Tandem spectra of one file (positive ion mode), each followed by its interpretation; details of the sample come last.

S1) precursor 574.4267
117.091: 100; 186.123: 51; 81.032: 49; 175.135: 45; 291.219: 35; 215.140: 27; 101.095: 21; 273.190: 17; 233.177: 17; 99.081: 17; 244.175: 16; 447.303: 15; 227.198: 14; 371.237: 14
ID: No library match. No confident formula. Small ions: 99.081 C6H11O+. RT = 9.0 min

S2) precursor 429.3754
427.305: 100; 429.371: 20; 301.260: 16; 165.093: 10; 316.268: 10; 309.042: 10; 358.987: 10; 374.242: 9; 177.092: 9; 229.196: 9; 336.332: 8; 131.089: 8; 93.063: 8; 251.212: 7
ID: Composition C29H49O2+; not identified further. This scan alone may not settle the call. Much of the strong signal is not assigned to this ion. RT = 9.1 min

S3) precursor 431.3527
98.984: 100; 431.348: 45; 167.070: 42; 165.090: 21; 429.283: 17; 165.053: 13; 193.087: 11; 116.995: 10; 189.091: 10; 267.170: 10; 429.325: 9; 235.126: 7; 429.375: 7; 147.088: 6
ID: Best ion formula, uncertain: C28H47O3+. This scan alone may not settle the call. Much of the strong signal is not assigned to this ion. RT = 9.2 min

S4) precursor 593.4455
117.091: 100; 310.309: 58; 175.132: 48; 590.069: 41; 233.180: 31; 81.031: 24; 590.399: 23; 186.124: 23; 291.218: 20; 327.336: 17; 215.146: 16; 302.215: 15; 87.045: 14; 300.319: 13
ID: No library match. No confident formula. Small ions: 117.091 C6H13O2+, 87.045 C4H7O2+. RT = 9.2 min

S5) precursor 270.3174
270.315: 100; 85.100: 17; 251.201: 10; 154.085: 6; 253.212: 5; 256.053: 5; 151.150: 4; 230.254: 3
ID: Best ion formula, uncertain: C18H40N+. This scan alone may not settle the call. RT = 9.2 min

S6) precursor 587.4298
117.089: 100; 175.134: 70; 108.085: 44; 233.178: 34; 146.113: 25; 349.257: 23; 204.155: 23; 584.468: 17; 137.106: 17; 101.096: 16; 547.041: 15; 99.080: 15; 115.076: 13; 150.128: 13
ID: Best ion formula, uncertain: C36H59O6+. This scan alone may not settle the call. RT = 9.2 min

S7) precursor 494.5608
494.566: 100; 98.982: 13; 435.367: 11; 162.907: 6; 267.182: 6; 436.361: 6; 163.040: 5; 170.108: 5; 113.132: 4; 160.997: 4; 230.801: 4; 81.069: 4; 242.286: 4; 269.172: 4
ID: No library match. No confident formula. Small ions: 113.132 C8H17+. RT = 9.3 min

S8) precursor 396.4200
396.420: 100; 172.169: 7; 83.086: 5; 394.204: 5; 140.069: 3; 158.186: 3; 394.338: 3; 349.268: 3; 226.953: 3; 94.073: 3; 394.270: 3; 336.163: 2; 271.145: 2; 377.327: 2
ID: Best ion formula, uncertain: C26H54NO+. RT = 9.4 min

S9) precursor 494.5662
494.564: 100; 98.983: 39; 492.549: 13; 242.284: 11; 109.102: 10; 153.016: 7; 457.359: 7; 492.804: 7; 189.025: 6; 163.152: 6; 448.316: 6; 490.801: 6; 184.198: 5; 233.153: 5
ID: Best ion formula, uncertain: C34H72N+. RT = 9.4 min

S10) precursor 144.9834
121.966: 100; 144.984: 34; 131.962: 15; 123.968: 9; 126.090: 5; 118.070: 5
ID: Best ion formula, uncertain: C5H2N2NaS+. This scan alone may not settle the call. Much of the strong signal is not assigned to this ion. RT = 9.4 min

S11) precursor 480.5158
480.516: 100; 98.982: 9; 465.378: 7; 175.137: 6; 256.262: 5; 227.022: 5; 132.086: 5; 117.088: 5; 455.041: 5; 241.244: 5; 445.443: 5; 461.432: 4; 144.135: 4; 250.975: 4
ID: Best ion formula, uncertain: C32H66NO+. This scan alone may not settle the call. RT = 9.5 min

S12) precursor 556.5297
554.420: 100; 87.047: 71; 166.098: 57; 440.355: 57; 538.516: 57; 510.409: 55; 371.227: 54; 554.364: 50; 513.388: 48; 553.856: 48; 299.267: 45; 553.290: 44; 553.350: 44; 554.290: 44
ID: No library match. No confident formula. Neutral losses: H2O to 538.516. RT = 9.5 min

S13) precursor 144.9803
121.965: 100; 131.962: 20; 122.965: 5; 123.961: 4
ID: Likely inorganic or metal-containing ion. RT = 9.5 min

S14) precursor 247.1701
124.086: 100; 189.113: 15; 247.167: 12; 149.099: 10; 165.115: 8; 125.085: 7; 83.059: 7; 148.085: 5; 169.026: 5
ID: Best ion formula, uncertain: C16H23O2+. This scan alone may not settle the call. Much of the strong signal is not assigned to this ion. RT = 9.6 min

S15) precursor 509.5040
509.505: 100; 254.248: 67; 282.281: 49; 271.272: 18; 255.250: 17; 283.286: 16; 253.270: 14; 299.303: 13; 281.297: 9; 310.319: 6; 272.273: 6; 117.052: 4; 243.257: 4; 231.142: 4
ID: Best ion formula, uncertain: C32H65N2O2+. This scan alone may not settle the call. RT = 9.7 min

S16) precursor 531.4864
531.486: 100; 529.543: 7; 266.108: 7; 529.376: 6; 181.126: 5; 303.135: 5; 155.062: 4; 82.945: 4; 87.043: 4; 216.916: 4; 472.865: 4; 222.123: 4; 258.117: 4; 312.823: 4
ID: Best ion formula, uncertain: C32H64N2NaO2+. This ion alone may not settle the call. RT = 9.7 min

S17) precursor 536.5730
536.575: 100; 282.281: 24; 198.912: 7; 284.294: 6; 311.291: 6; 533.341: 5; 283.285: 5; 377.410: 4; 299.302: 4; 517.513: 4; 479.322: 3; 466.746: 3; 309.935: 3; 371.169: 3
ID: Best ion formula, uncertain: C36H74NO+. This scan alone may not settle the call. RT = 9.7 min

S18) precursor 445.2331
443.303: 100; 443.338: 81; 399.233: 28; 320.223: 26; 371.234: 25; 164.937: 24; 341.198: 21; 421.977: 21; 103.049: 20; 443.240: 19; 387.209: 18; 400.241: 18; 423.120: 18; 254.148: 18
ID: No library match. No confident formula. Neutral losses: C2H2O3 to 371.234. Small ions: 103.049 C3H7N2O2+. RT = 9.8 min

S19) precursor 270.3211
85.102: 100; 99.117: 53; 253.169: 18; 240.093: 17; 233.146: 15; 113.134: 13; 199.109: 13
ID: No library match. No confident formula. RT = 9.8 min

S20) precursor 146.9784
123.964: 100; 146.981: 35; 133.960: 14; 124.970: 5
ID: Likely inorganic or metal-containing ion. RT = 9.9 min

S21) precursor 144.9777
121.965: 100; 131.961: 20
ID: Likely inorganic or metal-containing ion. RT = 9.9 min

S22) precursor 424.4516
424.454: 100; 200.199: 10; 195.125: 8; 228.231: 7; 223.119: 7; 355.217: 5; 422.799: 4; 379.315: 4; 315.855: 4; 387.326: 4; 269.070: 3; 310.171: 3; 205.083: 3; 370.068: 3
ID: Best ion formula, uncertain: C28H58NO+. RT = 10.0 min

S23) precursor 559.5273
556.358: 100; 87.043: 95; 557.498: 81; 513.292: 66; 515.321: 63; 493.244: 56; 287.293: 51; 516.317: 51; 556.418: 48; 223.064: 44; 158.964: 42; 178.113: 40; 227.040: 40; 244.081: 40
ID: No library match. No confident formula. Small ions: 87.043 C4H7O2+. RT = 10.1 min

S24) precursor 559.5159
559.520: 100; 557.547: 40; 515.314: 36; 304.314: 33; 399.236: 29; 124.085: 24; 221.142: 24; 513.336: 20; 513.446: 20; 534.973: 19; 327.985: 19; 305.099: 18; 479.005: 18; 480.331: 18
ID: Best ion formula, uncertain: C34H68N2NaO2+. This ion alone may not settle the call. RT = 10.3 min

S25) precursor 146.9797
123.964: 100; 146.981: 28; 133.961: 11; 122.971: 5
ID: Likely inorganic or metal-containing ion. RT = 10.3 min

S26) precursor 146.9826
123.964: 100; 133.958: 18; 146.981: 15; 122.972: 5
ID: Likely inorganic or metal-containing ion. RT = 10.4 min

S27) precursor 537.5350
282.280: 100 [C18H36NO+]; 537.535: 56 [precursor]; 281.295: 24 [C18H37N2+]; 299.306: 23 [C18H39N2O+]; 283.285: 20; 300.305: 8; 535.331: 6
ID: [M+H]+ of C34H68N2O2; a weak lead is N-[2-(hexadecanoylamino)ethyl]hexadecanamide, CCCCCCCCCCCCCCCC(=O)NCCNC(=O)CCCCCCCCCCCCCCC or something close to it. RT = 10.4 min.
Chance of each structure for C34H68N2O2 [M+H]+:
  N-[2-(hexadecanoylamino)ethyl]hexadecanamide, CCCCCCCCCCCCCCCC(=O)NCCNC(=O)CCCCCCCCCCCCCCC: 0.65
  none of these: 0.35

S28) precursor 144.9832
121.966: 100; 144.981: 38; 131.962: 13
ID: Best ion formula, uncertain: C5H2N2NaS+. This scan alone may not settle the call. Much of the strong signal is not assigned to this ion. RT = 10.5 min

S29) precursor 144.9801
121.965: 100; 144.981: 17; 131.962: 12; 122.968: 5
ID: Likely inorganic or metal-containing ion. RT = 10.5 min

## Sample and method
Sample origin: Homo sapiens
MS platform: maXis
Study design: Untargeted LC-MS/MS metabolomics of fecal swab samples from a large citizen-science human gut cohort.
Material: feces
Clinical group: unhealthy (not otherwise specified)
Extract: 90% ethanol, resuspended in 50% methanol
Study: AmericanGut3K dataset
